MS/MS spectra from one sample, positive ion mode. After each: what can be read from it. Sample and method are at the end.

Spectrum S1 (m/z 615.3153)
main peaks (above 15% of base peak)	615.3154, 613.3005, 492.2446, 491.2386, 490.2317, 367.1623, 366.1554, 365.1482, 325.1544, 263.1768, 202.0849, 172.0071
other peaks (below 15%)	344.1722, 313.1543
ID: Tentatively Urobilinogen, CCC1=C(C)C(Cc2[nH]c(Cc3[nH]c(CC4NC(=O)C(C)=C4CC)c(C)c3CCC(=O)O)c(CCC(=O)O)c2C)NC1=O (C33H44N4O6, [M+Na]+). Retention 244 s.
Candidates for C33H44N4O6 [M+Na]+, with the chance of each: Urobilinogen, CCC1=C(C)C(Cc2[nH]c(Cc3[nH]c(CC4NC(=O)C(C)=C4CC)c(C)c3CCC(=O)O)c(CCC(=O)O)c2C)NC1=O: 59% | CCC1=C(C)C(Cc2[nH]c(Cc3[nH]c(CC4NC(=O)C(CC)=C4C)c(C)c3CCC(=O)O)c(CCC(=O)O)c2C)NC1=O: 5% | not listed: 36%
Peaks: 202.0849 C10H13NNaO2+ | 490.2317 C26H33N3NaO5+ (C7H11NO lost) | 491.2386 C32H31N2O3+ (CH13N2NaO3 lost) | 492.2446 C32H32N2O3+• | 615.3154 C33H44N4NaO6+ precursor

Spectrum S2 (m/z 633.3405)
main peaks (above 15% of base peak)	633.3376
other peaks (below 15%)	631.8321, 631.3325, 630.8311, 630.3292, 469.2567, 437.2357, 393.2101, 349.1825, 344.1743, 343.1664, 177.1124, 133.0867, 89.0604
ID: Small ions: 89.0604 C4H9O2+. No confident formula. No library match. Retention 230 s.

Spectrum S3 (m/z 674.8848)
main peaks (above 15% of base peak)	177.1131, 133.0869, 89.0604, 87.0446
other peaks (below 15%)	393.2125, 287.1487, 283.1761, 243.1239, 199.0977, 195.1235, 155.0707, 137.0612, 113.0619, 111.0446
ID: Small ions: 137.0612 C8H9O2+, 133.0869 C6H13O3+, 89.0604 C4H9O2+, 87.0446 C4H7O2+. No confident formula. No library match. Retention 237 s.

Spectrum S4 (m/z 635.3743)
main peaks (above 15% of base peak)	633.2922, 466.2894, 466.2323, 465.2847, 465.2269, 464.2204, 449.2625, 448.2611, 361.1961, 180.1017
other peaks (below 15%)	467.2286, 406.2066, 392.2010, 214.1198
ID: Best ion formula, uncertain: C35H51N6O3S+. Retention 251 s.
Candidates for C35H50N6O3S [M+H]+, with the chance of each: CC(C)c1nc(CN(C)C(=O)NC(CCN2CCOCC2)C(=O)NC(CCC(N)Cc2ccccc2)Cc2ccccc2)cs1: 34% | not listed: 66%
Peaks: 214.1198 C9H16N3O3+ | 361.1961 C20H29N2O2S+ | 406.2066 C23H28N5S+ | 448.2611 C27H34N3O3+ (C8H17N3S lost)

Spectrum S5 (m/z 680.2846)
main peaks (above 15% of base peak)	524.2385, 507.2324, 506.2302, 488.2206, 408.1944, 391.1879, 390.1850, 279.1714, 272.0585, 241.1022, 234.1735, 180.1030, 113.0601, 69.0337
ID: No confident formula. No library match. Retention 253 s.

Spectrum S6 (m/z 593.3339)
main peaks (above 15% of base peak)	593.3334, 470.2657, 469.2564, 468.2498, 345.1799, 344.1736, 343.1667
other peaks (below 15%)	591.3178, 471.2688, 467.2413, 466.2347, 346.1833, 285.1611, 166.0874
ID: C33H45N4O6+; most likely C33H44N4O6 as [M+H]+. No structure assigned. Class: Tetrapyrroles and derivatives. Retention 245 s.
Candidates for C33H44N4O6 [M+H]+, with the chance of each: CCC1=C(C)C(=O)NC1CC1=NC(=Cc2[nH]c(CC3NC(=O)C(CC)C3C)c(C)c2CCC(=O)O)C(CCC(=O)O)=C1C (in silico): 12% | CCC=C(C)C(Cc1[nH]c(C=C2N=C(CC3NC(=O)C(C)=C3CC)C(C)=C2CCC(=O)O)c(CCC(=O)O)c1C)NC=O: 4% | not listed: 84%
Peaks: 343.1667 C19H23N2O4+ | 344.1736 C19H24N2O4+• | 466.2347 C26H32N3O5+ (C7H13NO lost) | 468.2498 C26H34N3O5+ (C7H11NO lost) | 470.2657 C26H36N3O5+ (C7H9NO lost) | 593.3334 C33H45N4O6+ precursor

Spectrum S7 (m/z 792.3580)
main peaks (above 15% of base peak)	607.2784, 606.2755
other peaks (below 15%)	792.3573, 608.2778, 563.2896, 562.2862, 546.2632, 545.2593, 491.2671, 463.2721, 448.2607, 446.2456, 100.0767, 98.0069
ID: Tentatively CN(Cc1csc(C(C)(C)O)n1)C(=O)NC(CCN1CCOCC1)C(=O)NC(CCC(Cc1ccccc1)NC(=O)OCc1cncs1)Cc1ccccc1 (C40H53N7O6S2, [M+H]+). Retention 281 s.
Candidates for C40H53N7O6S2 [M+H]+, with the chance of each: CN(Cc1csc(C(C)(C)O)n1)C(=O)NC(CCN1CCOCC1)C(=O)NC(CCC(Cc1ccccc1)NC(=O)OCc1cncs1)Cc1ccccc1: 60% | CC(CO)c1nc(CN(C)C(=O)NC(CCN2CCOCC2)C(=O)NC(CCC(Cc2ccccc2)NC(=O)OCc2cncs2)Cc2ccccc2)cs1 (in silico): 4% | not listed: 36%
Peaks: 98.0069 C4H4NS+ | 792.3573 C40H54N7O6S2+ precursor

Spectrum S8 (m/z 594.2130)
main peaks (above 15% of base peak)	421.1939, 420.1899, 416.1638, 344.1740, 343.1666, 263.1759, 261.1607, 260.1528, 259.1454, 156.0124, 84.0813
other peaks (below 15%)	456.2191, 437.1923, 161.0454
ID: Small ions: 84.0813 C5H10N+. Candidate ion formulas, none certain: C27H36N3O10S+, score 0.11. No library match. Retention 264 s.

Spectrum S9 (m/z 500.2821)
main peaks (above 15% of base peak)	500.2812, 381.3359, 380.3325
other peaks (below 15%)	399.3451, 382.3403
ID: Best ion formula, uncertain: C27H43NNaO4S+. Retention 264 s.
Candidates for C27H43NO4S [M+Na]+, with the chance of each: CC1CCC2C(C)C3C(CC4C5CC=C6CC(OS(=O)(=O)O)CCC6(C)C5CCC43C)N2C1 (in silico): 12% | not listed: 88%
Peaks: 380.3325 C25H43NNa+ (C2O4S lost) | 500.2812 C27H43NNaO4S+ precursor

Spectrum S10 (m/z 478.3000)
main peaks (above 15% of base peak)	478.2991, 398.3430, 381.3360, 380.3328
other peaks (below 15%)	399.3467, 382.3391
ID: Best ion formula, uncertain: C27H44NO4S+. Retention 263 s.
Peaks: 380.3328 C27H42N+ (H2O4S lost) | 398.3430 C27H44NO+ (SO3 lost) | 478.2991 C27H44NO4S+ precursor

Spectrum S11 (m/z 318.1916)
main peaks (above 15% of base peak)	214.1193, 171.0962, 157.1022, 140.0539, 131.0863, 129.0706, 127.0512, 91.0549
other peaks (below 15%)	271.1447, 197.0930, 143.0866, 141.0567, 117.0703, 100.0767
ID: Small ions: 157.1022 C12H13+, 143.0866 C11H11+, 117.0703 C9H9+, 100.0767 C5H10NO+, 91.0549 C7H7+. No confident formula. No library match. Retention 249 s.

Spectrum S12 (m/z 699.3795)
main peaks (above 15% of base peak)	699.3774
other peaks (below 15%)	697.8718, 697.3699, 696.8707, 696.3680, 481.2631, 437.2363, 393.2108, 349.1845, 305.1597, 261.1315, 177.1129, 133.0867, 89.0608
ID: Small ions: 89.0608 C4H9O2+. No confident formula. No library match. Retention 236 s.

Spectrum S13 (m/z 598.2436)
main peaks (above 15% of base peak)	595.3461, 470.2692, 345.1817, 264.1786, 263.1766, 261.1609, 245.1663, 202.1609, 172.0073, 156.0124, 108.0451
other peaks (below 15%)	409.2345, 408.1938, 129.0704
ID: Small ions: 129.0704 C10H9+. No confident formula. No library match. Retention 254 s.

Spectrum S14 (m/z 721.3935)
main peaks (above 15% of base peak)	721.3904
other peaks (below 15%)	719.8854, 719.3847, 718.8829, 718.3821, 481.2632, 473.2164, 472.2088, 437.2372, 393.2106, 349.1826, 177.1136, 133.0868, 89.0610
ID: Small ions: 89.0610 C4H9O2+. No confident formula. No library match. Retention 238 s.

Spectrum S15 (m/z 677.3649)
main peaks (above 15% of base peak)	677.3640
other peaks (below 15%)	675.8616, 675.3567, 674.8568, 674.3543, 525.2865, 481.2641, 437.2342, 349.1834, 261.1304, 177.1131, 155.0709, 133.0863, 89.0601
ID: Small ions: 89.0601 C4H9O2+. No confident formula. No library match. Retention 233 s.

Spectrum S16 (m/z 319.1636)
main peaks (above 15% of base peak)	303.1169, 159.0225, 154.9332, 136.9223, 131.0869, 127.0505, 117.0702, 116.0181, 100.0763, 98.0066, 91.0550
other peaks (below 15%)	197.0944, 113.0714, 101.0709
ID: Best ion formula, uncertain: C12H23N4O6+. The call may need more than this one scan. Some main peaks are unassigned, so the spectrum may be mixed. Retention 264 s.

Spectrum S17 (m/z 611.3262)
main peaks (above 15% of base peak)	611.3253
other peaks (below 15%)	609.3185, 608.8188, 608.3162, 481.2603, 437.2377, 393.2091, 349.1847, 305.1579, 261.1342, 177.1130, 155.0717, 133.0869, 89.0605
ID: Small ions: 155.0717 C8H11O3+, 133.0869 C6H13O3+, 89.0605 C4H9O2+. No confident formula. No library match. Retention 229 s.

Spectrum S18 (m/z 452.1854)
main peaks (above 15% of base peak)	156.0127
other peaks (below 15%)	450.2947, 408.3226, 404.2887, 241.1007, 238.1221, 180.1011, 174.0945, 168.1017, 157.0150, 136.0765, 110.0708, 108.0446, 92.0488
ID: C21H30N3O6S+; most likely C21H29N3O6S as [M+H]+. No structure assigned. A better scan would help confirm this. Retention 269 s.
Candidates for C21H29N3O6S [M+H]+, with the chance of each: CC(C)CN(CC(O)C(Cc1ccc(O)cc1)NC(=O)O)S(=O)(=O)c1ccc(N)cc1 (in silico): 11% | not listed: 89%
Peaks: 108.0446 C6H6NO+ | 136.0765 C8H10NO+ | 156.0127 C6H6NO2S+ | 238.1221 C8H20N3O3S+ | 241.1007 C11H17N2O2S+

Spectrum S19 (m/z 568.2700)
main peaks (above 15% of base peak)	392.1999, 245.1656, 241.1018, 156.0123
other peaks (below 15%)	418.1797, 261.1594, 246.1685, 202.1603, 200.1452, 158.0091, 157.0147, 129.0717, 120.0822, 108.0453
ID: Best ion formula, uncertain: C27H42N3O8S+. Retention 262 s.
Peaks: 108.0453 C6H6NO+ | 120.0822 C8H10N+ | 156.0123 C6H6NO2S+ | 158.0091 C5H4NO5+ | 200.1452 C14H18N+ | 202.1603 C14H20N+ | 245.1656 C15H21N2O+

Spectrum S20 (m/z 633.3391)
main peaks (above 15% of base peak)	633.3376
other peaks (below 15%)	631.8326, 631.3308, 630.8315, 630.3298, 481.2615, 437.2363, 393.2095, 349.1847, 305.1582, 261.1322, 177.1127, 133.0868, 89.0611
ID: Small ions: 133.0868 C6H13O3+, 89.0611 C4H9O2+. No confident formula. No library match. Retention 231 s.

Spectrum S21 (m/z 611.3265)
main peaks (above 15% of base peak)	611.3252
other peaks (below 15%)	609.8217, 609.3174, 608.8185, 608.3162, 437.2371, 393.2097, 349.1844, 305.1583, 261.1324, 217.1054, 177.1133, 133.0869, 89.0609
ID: Small ions: 133.0869 C6H13O3+, 89.0609 C4H9O2+. No confident formula. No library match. Retention 228 s.

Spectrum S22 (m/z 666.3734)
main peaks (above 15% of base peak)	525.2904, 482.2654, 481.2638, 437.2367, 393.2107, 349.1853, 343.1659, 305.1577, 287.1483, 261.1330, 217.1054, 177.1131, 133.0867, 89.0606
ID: Small ions: 89.0606 C4H9O2+. No confident formula. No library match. Retention 235 s.

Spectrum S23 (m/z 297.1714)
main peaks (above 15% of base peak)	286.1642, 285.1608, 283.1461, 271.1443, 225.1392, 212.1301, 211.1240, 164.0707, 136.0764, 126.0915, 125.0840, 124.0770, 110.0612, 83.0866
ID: Small ions: 124.0770 C7H10NO+, 110.0612 C6H8NO+, 83.0866 C6H11+. No confident formula. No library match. Retention 246 s.

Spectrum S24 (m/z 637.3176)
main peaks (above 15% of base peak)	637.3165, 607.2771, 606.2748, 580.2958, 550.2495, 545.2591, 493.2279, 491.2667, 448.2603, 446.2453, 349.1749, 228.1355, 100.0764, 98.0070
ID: [M+H]+ of C33H44N6O5S, probably CNC(=O)NC(CCN1CCOCC1)C(=O)NC(CCC(Cc1ccccc1)NC(=O)OCc1cncs1)Cc1ccccc1. Class: Carboxylic acids and derivatives. Retention 262 s.
Candidates for C33H44N6O5S [M+H]+, with the chance of each: CNC(=O)NC(CCN1CCOCC1)C(=O)NC(CCC(Cc1ccccc1)NC(=O)OCc1cncs1)Cc1ccccc1: 79% | not listed: 21%
Peaks: 98.0070 C4H4NS+ | 100.0764 C5H10NO+ methylene-morpholinium | 228.1355 C10H18N3O3+ | 349.1749 C22H25N2S+ | 550.2495 C29H36N5O4S+ (C4H9NO lost) | 580.2958 C31H42N5O4S+ (C2H3NO lost) | 606.2748 C32H40N5O5S+ (CH5N lost) | 637.3165 C33H45N6O5S+ precursor

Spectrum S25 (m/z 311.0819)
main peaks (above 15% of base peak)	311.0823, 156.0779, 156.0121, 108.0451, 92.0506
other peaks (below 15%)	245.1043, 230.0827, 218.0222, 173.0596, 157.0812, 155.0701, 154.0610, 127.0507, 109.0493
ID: [M+H]+ of C12H14N4O4S, probably Sulfadimethoxine, COc1cc(NS(=O)(=O)c2ccc(N)cc2)nc(OC)n1. Class: Benzene and substituted derivatives. Retention 230 s.
Candidates for C12H14N4O4S [M+H]+, with the chance of each: Sulfadimethoxine, COc1cc(NS(=O)(=O)c2ccc(N)cc2)nc(OC)n1: 79% | sulphamoprine, COc1cc(OC)nc(NS(=O)(=O)c2ccc(N)cc2)n1: 9% | Sulfadoxine, COc1ncnc(NS(=O)(=O)c2ccc(N)cc2)c1OC: 5% | not listed: 7%
Peaks: 92.0506 C6H6N+ | 108.0451 C6H6NO+ | 127.0507 C5H7N2O2+ (C7H8N2O2S lost) | 154.0610 C6H8N3O2+ (C6H7NO2S lost) | 156.0121 C6H6NO2S+ (C6H9N3O2 lost) | 156.0779 C6H10N3O2+ (C6H5NO2S lost) | 245.1043 C12H13N4O2+ (H2O2S lost) | 311.0823 C12H15N4O4S+ precursor

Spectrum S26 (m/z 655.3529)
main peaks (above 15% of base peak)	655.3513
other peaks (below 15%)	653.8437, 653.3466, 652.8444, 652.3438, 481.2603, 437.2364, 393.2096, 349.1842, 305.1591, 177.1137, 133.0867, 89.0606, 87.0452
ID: Small ions: 89.0606 C4H9O2+, 87.0452 C4H7O2+. No confident formula. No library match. Retention 231 s.

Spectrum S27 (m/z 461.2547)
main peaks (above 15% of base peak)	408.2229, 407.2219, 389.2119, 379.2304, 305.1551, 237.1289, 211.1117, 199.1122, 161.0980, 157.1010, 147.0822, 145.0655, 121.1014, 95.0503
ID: C26H37O7+; most likely C26H36O7 as [M+H]+. No structure assigned. Retention 282 s.
Candidates for C26H36O7 [M+H]+, with the chance of each: Tridesacetoxykhivorin, CC1(C)C(O)CC(O)C2(C)C1CC(O)C1(C)C2CCC2(C)C(c3ccoc3)OC(=O)C3OC321: 14% | CC1(C)C(O)CC(O)C2(C)C1CC(=O)C1(C)C2CCC2(C)C(c3ccoc3)OC(=O)CC21O: 5% | not listed: 81%
Peaks: 95.0503 C6H7O+ | 121.1014 C9H13+ | 145.0655 C10H9O+ | 147.0822 C10H11O+ | 199.1122 C14H15O+ | 211.1117 C15H15O+ | 237.1289 C17H17O+ | 379.2304 C25H31O3+ (CH6O4 lost) | 389.2119 C26H29O3+ (H8O4 lost) | 407.2219 C26H31O4+ (3 H2O lost)

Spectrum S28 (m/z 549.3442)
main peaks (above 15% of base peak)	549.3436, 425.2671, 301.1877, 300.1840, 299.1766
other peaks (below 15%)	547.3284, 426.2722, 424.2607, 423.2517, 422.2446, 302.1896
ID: C32H45N4O4+; most likely C32H44N4O4 as [M+H]+. No structure assigned. A better scan would help confirm this. Retention 272 s.
Peaks: 299.1766 C18H23N2O2+ | 300.1840 C18H24N2O2+• | 424.2607 C25H34N3O3+ (C7H11NO lost) | 425.2671 C25H35N3O3+• | 549.3436 C32H45N4O4+ precursor

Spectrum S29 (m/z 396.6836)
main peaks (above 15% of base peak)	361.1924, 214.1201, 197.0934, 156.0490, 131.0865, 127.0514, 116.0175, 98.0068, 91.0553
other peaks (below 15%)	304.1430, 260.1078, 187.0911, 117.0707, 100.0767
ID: Small ions: 131.0865 C10H11+, 117.0707 C9H9+, 100.0767 C5H10NO+, 91.0553 C7H7+. No confident formula. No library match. Retention 281 s.

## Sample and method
Sample origin: Homo sapiens
MS platform: maXis
Preparation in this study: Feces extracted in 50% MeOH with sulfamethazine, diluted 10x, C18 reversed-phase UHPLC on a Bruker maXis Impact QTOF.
Treatment: no buffer
Method: C18 RP-UHPLC, Bruker maXis Impact
Material: feces
Clinical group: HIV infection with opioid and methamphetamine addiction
Extract: 50% methanol
Dataset: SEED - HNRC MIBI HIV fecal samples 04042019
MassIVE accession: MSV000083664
